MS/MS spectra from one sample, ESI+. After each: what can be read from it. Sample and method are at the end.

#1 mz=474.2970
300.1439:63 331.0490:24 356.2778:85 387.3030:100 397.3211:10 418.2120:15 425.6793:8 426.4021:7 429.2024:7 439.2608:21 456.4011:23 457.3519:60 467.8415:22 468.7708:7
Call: Precursor loses H2O + NH3 to 439.2608. Candidate ion formulas, none certain: C24H45NO6P+ (46% of fragment height). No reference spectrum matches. RT 4.6 min.

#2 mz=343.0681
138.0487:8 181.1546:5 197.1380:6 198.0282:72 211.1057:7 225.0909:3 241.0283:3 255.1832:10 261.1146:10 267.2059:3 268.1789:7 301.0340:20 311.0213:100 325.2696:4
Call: Candidate ion formulas, none certain: C16H15N4OS2+ (59% of fragment height). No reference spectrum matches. RT 2.6 min.

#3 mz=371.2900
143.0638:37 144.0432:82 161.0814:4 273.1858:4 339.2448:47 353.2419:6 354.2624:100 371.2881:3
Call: C20H39N2O4+; most likely C20H38N2O4 as [M+H]+. No structure assigned. Class: Carboxylic acids and derivatives. A better scan would help confirm this. (p = 0.93). RT 6.9 min.
Chance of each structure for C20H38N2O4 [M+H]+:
  CCCCCCCCCCCCCC(=O)NC(CCC(N)=O)C(=O)OC (in silico): 21%
  other: 79%
Fragment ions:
  144.0432 C9H6NO+
  161.0814 C7H13O4+
  354.2624 C20H36NO4+ (loss of NH3)
  371.2881 C20H39N2O4+ precursor

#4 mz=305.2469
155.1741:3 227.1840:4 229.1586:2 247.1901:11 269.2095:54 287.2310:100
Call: Ion formula C20H33O2+; adduct and structure open. A better scan would help confirm this. Much of the strong signal is not assigned to this ion. RT 7.1 min.

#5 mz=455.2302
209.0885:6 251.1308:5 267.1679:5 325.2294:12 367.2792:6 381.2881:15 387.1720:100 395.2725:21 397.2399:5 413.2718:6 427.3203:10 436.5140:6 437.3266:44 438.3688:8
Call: Best ion formula, uncertain: C25H27N8O+. (p = 0.56). RT 4.7 min.
Fragment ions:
  267.1679 C10H19N8O+ (loss of C15H8)
  387.1720 C20H19N8O+ (loss of C5H8)

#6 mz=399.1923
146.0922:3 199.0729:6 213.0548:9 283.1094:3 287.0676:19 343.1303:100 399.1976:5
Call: Precursor loses C4H8 to 343.1303. Candidate ion formulas, none certain: C22H27N2O5+ (94% of fragment height). The first would be C22H26N2O5 as [M+H]+. Assuming C22H27N2O5+: fragment formulas: 343.1303 C18H19N2O5+, 287.0676 C14H11N2O5+, 213.0548 C13H9O3+, 199.0729 C8H11N2O4+. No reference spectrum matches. RT 5.3 min.

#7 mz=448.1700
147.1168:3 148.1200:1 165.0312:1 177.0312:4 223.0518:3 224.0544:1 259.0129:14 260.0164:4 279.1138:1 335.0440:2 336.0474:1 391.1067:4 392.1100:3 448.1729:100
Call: Best ion formula, uncertain: C24H27NNaO6+. (p = 0.51). RT 6.6 min.
Fragment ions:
  147.1168 C11H15+
  165.0312 C10H6NaO+
  177.0312 C11H6NaO+
  336.0474 C16H11NNaO6+ (loss of C8H16)
  392.1100 C20H19NNaO6+ (loss of C4H8)
  448.1729 C24H27NNaO6+ precursor

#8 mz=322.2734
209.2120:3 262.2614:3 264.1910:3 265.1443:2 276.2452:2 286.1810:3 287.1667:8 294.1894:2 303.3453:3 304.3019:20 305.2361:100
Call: Best ion formula, uncertain: C20H36NO2+. RT 6.9 min.

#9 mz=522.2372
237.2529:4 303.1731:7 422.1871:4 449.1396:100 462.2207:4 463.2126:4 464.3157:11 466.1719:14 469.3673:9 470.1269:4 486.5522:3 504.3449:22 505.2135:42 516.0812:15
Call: Precursor loses NH3 to 505.2135, C4H8 to 466.1719. Candidate ion formulas, none certain: C30H33N3NaO4+ (54% of fragment height). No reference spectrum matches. RT 5.0 min.

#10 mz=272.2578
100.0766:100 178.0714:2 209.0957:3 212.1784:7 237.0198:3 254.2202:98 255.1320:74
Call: C16H34NO2+; most likely C16H33NO2 as [M+H]+. No structure assigned. RT 5.5 min.

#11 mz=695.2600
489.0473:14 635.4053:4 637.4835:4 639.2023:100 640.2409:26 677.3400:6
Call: Precursor loses C4H8 to 639.2023. Candidate ion formulas, none certain: C33H43O16+ (74% of fragment height). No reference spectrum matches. RT 7.0 min.

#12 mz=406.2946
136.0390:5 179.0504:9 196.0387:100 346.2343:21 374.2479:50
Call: Ion formula C24H40NO4+; adduct and structure open. A better scan would help confirm this. RT 7.5 min.

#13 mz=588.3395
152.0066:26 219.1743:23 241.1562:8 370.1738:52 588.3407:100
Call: Likely CC(C)(C)c1cc(Cn2c(=O)[nH]c(=O)n(Cc3cc(C(C)(C)C)c(O)c(C(C)(C)C)c3)c2=O)cc(C(C)(C)C)c1O (C33H47N3O5, [M+Na]+). Class: Benzene and substituted derivatives. A better scan would help confirm this. (p = 0.70). RT 8.2 min.
Chance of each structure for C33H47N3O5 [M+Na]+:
  CC(C)(C)c1cc(Cn2c(=O)[nH]c(=O)n(Cc3cc(C(C)(C)C)c(O)c(C(C)(C)C)c3)c2=O)cc(C(C)(C)C)c1O: 70%
  other: 30%
Fragment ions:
  152.0066 C3H3N3NaO3+
  588.3407 C33H47N3NaO5+ precursor

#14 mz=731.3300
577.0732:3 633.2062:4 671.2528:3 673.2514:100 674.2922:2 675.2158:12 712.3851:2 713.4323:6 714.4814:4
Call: Candidate ion formulas, none certain: C39H47N4O10+ (42% of fragment height). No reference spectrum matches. RT 6.9 min.

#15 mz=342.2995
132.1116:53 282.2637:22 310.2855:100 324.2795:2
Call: Best ion formula, uncertain: C20H40NO3+. A better scan would help confirm this. RT 8.8 min.

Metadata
Source: Homo sapiens
Instrument: LTQ Velos ETD
Clinical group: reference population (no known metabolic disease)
Material: cerebrospinal fluid
Method: lipidomics LC-MS/MS positive mode
Project: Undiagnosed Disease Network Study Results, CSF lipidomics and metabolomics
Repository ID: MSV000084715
